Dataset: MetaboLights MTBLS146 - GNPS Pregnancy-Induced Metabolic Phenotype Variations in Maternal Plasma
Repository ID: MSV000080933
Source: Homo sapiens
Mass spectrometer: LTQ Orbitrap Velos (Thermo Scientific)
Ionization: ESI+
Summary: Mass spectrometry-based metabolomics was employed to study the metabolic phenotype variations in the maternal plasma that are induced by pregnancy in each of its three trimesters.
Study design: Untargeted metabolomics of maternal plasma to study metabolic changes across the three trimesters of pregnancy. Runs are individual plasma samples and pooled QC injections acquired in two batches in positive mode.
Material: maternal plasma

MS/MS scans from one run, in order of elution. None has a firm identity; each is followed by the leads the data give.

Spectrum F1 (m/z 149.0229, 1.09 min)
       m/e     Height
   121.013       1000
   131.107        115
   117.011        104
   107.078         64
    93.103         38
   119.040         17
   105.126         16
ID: Ion formula probably C8H5O3+. This scan alone may not settle the call. Some main peaks are unassigned, so the spectrum may be mixed.

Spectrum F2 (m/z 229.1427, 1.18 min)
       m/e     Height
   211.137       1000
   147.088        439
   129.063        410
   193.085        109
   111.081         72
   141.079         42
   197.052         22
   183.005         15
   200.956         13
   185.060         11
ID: Ion formula probably C12H21O4+. This scan alone may not settle the call. Some main peaks are unassigned, so the spectrum may be mixed.

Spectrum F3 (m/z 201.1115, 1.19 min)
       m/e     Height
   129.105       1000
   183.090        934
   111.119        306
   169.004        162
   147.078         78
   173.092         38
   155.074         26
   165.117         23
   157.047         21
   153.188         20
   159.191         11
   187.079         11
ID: Ion formula probably C10H17O4+. This scan alone may not settle the call. Some main peaks are unassigned, so the spectrum may be mixed.

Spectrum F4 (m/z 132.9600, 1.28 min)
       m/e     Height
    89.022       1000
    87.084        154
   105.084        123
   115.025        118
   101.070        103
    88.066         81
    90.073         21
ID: Likely inorganic or metal-containing ion. This scan alone may not settle the call.

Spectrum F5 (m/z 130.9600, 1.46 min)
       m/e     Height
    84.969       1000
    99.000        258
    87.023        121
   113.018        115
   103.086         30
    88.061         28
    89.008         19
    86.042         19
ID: Likely inorganic or metal-containing ion. This scan alone may not settle the call.

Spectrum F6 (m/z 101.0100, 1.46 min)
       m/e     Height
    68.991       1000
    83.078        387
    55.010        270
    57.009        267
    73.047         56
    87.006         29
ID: Likely inorganic or metal-containing ion. This scan alone may not settle the call.

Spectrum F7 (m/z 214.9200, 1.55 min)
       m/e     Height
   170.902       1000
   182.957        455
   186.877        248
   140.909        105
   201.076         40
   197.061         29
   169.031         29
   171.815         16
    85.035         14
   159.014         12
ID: Likely inorganic or metal-containing ion. This scan alone may not settle the call.

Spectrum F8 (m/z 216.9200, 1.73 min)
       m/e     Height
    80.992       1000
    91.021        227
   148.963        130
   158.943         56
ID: Likely inorganic or metal-containing ion. This scan alone may not settle the call.

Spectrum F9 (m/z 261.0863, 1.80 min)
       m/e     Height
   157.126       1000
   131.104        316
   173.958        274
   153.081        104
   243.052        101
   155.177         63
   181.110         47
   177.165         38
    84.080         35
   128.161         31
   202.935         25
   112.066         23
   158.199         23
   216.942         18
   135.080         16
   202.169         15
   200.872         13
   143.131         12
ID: The ion is C8H18N2NaO4S+. This scan alone may not settle the call. Some main peaks are unassigned, so the spectrum may be mixed.

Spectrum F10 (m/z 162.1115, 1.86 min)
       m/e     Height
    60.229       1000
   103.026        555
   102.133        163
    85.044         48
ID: Ion formula probably C7H16NO3+. Some main peaks are unassigned, so the spectrum may be mixed.

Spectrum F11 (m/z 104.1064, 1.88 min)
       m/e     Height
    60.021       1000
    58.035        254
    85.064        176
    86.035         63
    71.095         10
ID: The ion is C5H14NO+. This scan alone may not settle the call. Some main peaks are unassigned, so the spectrum may be mixed.

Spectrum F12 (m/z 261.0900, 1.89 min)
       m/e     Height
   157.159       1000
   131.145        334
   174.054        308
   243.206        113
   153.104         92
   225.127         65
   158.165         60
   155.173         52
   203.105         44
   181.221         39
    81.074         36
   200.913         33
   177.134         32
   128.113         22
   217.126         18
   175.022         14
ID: The ion is C8H18N2NaO4S+. This scan alone may not settle the call. Some main peaks are unassigned, so the spectrum may be mixed.

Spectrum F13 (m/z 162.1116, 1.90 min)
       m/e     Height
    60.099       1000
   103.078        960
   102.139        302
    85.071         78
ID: Ion formula probably C7H16NO3+. This scan alone may not settle the call. Some main peaks are unassigned, so the spectrum may be mixed.

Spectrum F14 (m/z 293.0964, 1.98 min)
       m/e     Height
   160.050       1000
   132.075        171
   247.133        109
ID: The ion is C10H17N2O8+. This scan alone may not settle the call.

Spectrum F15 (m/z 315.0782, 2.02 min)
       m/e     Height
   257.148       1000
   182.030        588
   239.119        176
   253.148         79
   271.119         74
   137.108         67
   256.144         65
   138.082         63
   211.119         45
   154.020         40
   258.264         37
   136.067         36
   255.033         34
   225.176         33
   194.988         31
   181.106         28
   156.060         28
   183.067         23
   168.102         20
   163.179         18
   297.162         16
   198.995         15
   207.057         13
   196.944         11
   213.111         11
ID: Ion formula probably C10H16N2NaO8+. This scan alone may not settle the call. Some main peaks are unassigned, so the spectrum may be mixed.

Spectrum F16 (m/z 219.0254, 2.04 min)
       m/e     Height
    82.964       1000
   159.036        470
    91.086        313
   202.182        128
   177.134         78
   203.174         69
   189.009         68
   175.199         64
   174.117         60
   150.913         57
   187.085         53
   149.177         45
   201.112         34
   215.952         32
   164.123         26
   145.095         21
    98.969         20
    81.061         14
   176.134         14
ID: Likely inorganic or metal-containing ion. This scan alone may not settle the call.

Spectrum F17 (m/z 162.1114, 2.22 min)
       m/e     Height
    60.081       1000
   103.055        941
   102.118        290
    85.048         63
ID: Ion formula probably C7H16NO3+. This scan alone may not settle the call. Some main peaks are unassigned, so the spectrum may be mixed.

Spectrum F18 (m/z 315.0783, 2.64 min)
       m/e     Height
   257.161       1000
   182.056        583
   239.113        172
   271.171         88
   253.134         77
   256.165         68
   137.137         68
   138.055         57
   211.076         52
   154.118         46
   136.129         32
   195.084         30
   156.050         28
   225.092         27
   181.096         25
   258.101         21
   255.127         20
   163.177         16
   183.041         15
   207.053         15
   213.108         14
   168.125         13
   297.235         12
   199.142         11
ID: Ion formula probably C10H16N2NaO8+. This scan alone may not settle the call. Some main peaks are unassigned, so the spectrum may be mixed.

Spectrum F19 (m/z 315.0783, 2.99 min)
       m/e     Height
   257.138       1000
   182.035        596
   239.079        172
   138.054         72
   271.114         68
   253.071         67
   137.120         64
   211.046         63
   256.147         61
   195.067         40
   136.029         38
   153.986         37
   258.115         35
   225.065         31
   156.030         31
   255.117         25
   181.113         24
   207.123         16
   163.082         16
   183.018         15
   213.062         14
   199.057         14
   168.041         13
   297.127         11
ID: Ion formula probably C10H16N2NaO8+. This scan alone may not settle the call. Some main peaks are unassigned, so the spectrum may be mixed.
